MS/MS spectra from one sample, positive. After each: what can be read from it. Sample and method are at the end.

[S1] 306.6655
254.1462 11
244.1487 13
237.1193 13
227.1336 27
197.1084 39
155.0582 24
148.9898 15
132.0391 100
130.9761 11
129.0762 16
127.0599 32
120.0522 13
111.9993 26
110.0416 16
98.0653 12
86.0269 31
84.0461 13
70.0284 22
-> Small ions: 70.0284 C3H4NO+. No confident formula. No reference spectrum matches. tR 1.9 min.

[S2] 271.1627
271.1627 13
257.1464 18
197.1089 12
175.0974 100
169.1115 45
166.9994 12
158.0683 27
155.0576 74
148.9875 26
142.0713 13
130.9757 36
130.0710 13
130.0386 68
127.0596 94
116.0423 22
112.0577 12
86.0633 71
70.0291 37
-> Small ions: 70.0291 C3H4NO+. No confident formula. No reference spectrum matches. tR 1.9 min.

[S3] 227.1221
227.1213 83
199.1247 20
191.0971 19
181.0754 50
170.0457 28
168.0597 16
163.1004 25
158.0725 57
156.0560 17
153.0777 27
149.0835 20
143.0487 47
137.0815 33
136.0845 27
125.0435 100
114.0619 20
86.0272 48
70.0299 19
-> No confident formula. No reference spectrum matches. tR 1.9 min.

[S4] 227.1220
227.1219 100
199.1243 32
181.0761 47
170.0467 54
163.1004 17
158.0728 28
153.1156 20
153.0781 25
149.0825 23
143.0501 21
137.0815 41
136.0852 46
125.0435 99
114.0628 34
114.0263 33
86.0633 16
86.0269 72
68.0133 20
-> Small ions: 68.0133 C3H2NO+. No confident formula. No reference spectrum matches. tR 2.0 min.

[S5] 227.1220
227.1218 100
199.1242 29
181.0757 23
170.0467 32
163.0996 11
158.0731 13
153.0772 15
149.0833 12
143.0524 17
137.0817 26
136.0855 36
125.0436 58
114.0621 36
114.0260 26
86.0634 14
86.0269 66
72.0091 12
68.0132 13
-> The ion at 114.0621 would be the monomer if this is a proton-bound dimer. Small ions: 68.0132 C3H2NO+. No confident formula. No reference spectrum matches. tR 2.0 min.

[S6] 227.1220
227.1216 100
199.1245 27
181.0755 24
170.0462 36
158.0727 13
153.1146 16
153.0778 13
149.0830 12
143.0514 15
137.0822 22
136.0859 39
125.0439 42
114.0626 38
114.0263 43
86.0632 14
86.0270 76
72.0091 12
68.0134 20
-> Small ions: 68.0134 C3H2NO+. No confident formula. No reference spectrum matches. tR 2.0 min.

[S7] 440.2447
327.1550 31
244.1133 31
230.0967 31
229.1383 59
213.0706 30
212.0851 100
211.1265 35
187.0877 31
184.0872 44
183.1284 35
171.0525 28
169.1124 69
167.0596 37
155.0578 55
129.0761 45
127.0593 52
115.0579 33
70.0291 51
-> Small ions: 70.0291 C3H4NO+. No confident formula. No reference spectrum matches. tR 2.0 min.

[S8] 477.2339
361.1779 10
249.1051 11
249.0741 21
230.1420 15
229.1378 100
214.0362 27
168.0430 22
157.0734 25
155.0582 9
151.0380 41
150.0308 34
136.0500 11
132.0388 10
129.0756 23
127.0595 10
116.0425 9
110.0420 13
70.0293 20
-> Small ions: 136.0500 C6H6N3O+, 70.0293 C3H4NO+. No confident formula. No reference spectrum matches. tR 2.0 min.

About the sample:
Source given for the study: Skin microbe isolates
Mass spectrometer: impact HD
Preparation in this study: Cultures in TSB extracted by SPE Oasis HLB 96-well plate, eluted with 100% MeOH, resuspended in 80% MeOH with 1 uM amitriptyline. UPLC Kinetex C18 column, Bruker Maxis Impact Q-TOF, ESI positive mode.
Extract: SPE HLB, 100% MeOH elution
Medium: TSB
Setting: human skin isolate
Material: culture extract of skin isolate
Project: Human Skin Microbiome Isolates
